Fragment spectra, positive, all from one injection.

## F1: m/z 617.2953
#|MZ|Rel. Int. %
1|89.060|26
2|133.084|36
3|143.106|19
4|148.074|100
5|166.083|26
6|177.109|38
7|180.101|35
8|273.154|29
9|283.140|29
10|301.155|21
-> Fragments with one fitting formula: 89.060 C4H9O2+. Commonly read as 89.060 (polyethylene glycol unit), though other structures fit. No formula scored well. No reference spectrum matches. Retention 325 s.

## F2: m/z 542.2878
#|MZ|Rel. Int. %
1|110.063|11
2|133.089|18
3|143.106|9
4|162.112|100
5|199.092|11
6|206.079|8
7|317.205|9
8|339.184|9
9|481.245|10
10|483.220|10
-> No formula scored well. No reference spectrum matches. Retention 325 s.

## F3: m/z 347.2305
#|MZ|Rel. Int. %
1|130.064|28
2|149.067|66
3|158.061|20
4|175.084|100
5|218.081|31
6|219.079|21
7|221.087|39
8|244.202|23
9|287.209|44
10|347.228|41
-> Precursor loses C2H4O2 to 287.209. No formula scored well. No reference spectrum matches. Retention 329 s.

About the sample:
Organisms in the study include: Homo sapiens, Bacteria
Acquired on: Orbitrap Fusion
Preparation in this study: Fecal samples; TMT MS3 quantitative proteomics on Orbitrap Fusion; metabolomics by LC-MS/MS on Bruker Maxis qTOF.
Dataset: UC Severity Multiomics MSV000082094
